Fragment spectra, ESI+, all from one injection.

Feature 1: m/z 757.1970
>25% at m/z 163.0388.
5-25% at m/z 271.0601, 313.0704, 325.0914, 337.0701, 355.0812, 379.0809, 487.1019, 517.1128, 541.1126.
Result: Tentatively O=C(C=Cc1ccc(O)c(O)c1)OCC1OC(OC2C(c3c(O)cc4oc(-c5ccc(O)cc5)cc(=O)c4c3O)OC(CO)C(O)C2O)C(O)C(O)C1O or a related isomer (C36H36O18, [M+H]+). Class: Flavonoids. Retention 250 s.

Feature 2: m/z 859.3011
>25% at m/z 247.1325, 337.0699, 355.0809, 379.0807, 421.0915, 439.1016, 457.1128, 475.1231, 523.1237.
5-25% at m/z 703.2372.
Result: Ion C42H51O19+, likely [M+H]+ of C42H50O19; structure open. Retention 270 s.

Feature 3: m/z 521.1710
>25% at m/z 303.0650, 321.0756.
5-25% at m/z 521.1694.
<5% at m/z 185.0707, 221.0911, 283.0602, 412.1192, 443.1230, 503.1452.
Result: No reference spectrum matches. Ranked ion formulas (unconfirmed): C31H25N2O6+ (89% of fragment height). Retention 195 s.

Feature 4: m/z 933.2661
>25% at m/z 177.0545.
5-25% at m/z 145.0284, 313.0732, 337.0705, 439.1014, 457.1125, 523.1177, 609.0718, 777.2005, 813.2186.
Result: Best ion formula, uncertain: C43H49O23+. Retention 254 s.

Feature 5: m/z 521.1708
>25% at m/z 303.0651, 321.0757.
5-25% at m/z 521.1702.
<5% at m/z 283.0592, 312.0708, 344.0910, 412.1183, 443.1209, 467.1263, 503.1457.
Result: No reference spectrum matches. Ranked ion formulas (unconfirmed): C31H25N2O6+ (83% of fragment height). Retention 194 s.

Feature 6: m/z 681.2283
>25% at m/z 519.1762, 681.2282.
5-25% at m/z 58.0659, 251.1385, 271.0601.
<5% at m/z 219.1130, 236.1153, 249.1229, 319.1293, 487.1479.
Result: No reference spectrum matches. Ranked ion formulas (unconfirmed): C34H37N2O13+ (100% of fragment height). Losses from the precursor: C6H10O5 to 519.1762. Low-mass fragments fit 58.0659 C3H8N+. Retention 242 s.

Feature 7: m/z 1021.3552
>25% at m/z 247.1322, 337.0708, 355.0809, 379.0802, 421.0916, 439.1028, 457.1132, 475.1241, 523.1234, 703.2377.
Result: Best ion formula, uncertain: C48H61O24+. Retention 254 s.

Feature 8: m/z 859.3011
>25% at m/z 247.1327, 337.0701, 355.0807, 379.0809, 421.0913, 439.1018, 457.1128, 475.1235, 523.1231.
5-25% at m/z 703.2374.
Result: Ion C42H51O19+, likely [M+H]+ of C42H50O19; structure open. Retention 266 s.

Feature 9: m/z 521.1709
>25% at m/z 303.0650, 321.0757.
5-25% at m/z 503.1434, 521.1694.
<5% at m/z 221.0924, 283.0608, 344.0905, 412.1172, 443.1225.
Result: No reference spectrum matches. Ranked ion formulas (unconfirmed): C31H25N2O6+ (92% of fragment height). Retention 197 s.

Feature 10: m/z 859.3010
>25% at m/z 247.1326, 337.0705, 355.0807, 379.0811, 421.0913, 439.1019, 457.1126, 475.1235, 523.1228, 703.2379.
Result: Ion C42H51O19+, likely [M+H]+ of C42H50O19; structure open. Retention 268 s.

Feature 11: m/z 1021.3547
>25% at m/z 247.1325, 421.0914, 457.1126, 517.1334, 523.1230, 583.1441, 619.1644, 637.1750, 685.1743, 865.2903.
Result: Ion C48H61O24+, likely [M+H]+ of C48H60O24; structure open. Retention 250 s.

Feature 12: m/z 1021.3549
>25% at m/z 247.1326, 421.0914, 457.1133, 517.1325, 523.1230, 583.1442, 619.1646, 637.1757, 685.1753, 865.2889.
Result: Ion C48H61O24+, likely [M+H]+ of C48H60O24; structure open. Retention 238 s.

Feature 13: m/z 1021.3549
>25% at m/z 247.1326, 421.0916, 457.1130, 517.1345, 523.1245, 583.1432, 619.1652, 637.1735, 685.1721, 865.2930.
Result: Ion C48H61O24+, likely [M+H]+ of C48H60O24; structure open. Retention 240 s.

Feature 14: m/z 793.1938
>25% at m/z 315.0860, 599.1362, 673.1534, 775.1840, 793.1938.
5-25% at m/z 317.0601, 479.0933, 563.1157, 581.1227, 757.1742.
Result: Tentatively Apigenin 6-C-(2-O-feruloyl)glucoside 8-C-glucoside, COc1cc(C=CC(=O)OC2C(c3c(O)c(C4OC(CO)C(O)C(O)C4O)c(O)c4c(=O)cc(-c5ccc(O)cc5)oc34)OC(CO)C(O)C2O)ccc1O or a related isomer (C37H38O18, [M+Na]+). Retention 267 s.
Structure candidates for C37H38O18 [M+Na]+, most likely first: Apigenin 6-C-(2-O-feruloyl)glucoside 8-C-glucoside, COc1cc(C=CC(=O)OC2C(c3c(O)c(C4OC(CO)C(O)C(O)C4O)c(O)c4c(=O)cc(-c5ccc(O)cc5)oc34)OC(CO)C(O)C2O)ccc1O 0.18; COc1cc(C=CC(=O)OC2C(c3c(O)c(C4OC(CO)C(O)C(O)C4O)c4oc(-c5ccc(O)cc5)cc(=O)c4c3O)OC(CO)C(O)C2O)ccc1O 0.05; something else 0.77

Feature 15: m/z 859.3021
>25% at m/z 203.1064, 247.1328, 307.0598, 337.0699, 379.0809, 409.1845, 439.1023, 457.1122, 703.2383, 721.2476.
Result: Ion C42H51O19+, likely [M+H]+ of C42H50O19; structure open. A better scan would help confirm this. Retention 254 s.

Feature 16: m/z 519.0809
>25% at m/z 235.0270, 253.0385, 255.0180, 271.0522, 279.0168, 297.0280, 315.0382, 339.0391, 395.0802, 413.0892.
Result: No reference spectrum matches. No formula scored well. Retention 225 s.

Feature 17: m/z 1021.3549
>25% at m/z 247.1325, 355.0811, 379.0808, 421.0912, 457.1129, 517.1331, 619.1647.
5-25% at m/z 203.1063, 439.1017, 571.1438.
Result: Ion C48H61O24+, likely [M+H]+ of C48H60O24; structure open. Retention 247 s.

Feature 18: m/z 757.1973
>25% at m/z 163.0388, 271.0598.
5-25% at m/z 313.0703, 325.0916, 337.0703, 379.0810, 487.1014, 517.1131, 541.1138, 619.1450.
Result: Tentatively O=C(C=Cc1ccc(O)c(O)c1)OCC1OC(OC2C(c3c(O)cc4oc(-c5ccc(O)cc5)cc(=O)c4c3O)OC(CO)C(O)C2O)C(O)C(O)C1O or a related isomer (C36H36O18, [M+H]+). Retention 249 s.

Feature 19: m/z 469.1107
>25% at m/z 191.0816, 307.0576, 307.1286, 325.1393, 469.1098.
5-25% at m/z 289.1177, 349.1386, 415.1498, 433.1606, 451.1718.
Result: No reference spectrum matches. No formula scored well. Losses from the precursor: C6H10O5 to 307.0576. Retention 264 s.

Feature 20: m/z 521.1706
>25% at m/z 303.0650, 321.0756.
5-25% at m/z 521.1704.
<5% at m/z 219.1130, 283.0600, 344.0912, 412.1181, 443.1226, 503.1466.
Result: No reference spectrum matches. Ranked ion formulas (unconfirmed): C31H25N2O6+ (94% of fragment height). Retention 193 s.

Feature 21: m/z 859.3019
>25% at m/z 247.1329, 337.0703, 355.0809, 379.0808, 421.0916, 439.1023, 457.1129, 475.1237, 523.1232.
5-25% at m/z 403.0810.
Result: Ion C42H51O19+, likely [M+H]+ of C42H50O19; structure open. Retention 265 s.

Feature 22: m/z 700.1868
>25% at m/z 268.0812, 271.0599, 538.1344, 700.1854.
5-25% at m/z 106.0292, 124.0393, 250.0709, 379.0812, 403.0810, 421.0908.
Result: Ion C33H34NO16+, likely [M+H]+ of C33H33NO16; structure open. Retention 261 s.
Structure candidates for C33H33NO16 [M+H]+, most likely first: O=C(OCC1OC(Oc2ccc(-c3coc4cc(OC5OC(CO)C(O)C(O)C5O)cc(O)c4c3=O)cc2)C(O)C(O)C1O)c1cccnc1 (in silico) 0.11; O=C(OCC1OC(Oc2ccc(-c3cc(=O)c4c(O)cc(OC5OC(CO)C(O)C(O)C5O)cc4o3)cc2)C(O)C(O)C1O)c1cccnc1 (in silico) 0.03; something else 0.86

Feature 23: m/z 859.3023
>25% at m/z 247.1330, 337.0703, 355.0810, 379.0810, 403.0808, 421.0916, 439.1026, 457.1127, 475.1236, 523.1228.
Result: Ion C42H51O19+, likely [M+H]+ of C42H50O19; structure open. Retention 264 s.

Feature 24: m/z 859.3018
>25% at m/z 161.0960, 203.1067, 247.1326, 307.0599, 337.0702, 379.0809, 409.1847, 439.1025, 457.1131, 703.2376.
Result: Ion C42H51O19+, likely [M+H]+ of C42H50O19; structure open. A better scan would help confirm this. Retention 255 s.

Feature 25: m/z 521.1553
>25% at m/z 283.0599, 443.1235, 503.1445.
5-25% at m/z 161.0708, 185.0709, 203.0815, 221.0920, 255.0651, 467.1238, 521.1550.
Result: Ion C27H25N2O9+, likely [M+H]+ of C27H24N2O9; structure open. Retention 230 s.

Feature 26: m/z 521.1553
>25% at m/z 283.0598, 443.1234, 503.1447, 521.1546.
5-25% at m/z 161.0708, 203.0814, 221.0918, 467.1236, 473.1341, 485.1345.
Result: Ion C27H25N2O9+, likely [M+H]+ of C27H24N2O9; structure open. Retention 242 s.

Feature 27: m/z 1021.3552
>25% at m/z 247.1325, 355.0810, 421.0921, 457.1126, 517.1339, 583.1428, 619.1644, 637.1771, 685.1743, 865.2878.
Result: Ion C48H61O24+, likely [M+H]+ of C48H60O24; structure open. Retention 237 s.

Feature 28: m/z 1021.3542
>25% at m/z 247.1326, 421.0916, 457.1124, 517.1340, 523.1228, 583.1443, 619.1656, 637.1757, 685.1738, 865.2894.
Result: Ion C48H61O24+, likely [M+H]+ of C48H60O24; structure open. Retention 251 s.

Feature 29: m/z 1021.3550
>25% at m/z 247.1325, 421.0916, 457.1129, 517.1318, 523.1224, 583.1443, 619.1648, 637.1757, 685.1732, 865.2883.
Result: Ion C48H61O24+, likely [M+H]+ of C48H60O24; structure open. Retention 241 s.

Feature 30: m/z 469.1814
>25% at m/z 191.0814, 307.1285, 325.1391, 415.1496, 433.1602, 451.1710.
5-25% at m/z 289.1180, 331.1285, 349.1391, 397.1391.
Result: Best ion formula, uncertain: C21H29N2O10+. Retention 267 s.

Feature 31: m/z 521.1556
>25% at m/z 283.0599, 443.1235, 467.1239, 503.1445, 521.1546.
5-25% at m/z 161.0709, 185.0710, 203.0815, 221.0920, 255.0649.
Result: Ion C27H25N2O9+, likely [M+H]+ of C27H24N2O9; structure open. Retention 229 s.

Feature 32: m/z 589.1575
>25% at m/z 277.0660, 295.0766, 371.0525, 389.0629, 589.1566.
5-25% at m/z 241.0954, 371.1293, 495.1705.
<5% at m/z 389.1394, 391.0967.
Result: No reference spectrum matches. Ranked ion formulas (unconfirmed): C32H26N2NaO8+ (90% of fragment height). Retention 196 s.

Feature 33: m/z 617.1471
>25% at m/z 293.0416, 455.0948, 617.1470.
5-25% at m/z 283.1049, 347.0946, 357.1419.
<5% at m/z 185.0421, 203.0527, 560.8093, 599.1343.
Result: Ion C27H30NaO15+, likely [M+Na]+ of C27H30O15; structure open. A better scan would help confirm this. Retention 221 s.
Structure candidates for C27H30O15 [M+Na]+, most likely first: Oroxin B, O=c1cc(-c2ccccc2)oc2cc(OC3OC(COC4OC(CO)C(O)C(O)C4O)C(O)C(O)C3O)c(O)c(O)c12 0.09; genistin 7-gentiobioside, O=c1c(-c2ccc(O)cc2)coc2cc(OC3OC(COC4OC(CO)C(O)C(O)C4O)C(O)C(O)C3O)cc(O)c12 0.04; something else 0.87

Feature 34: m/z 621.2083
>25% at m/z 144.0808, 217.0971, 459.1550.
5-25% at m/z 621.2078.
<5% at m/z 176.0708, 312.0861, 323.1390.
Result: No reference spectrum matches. Ranked ion formulas (unconfirmed): C32H33N2O11+ (100% of fragment height). Losses from the precursor: C6H10O5 to 459.1550. Low-mass fragments fit 144.0808 C10H10N+. Retention 233 s.

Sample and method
Species: Thermopsis montana
Acquired on: Orbitrap Fusion
Sample: setting: botanical garden, adult live plants
Project: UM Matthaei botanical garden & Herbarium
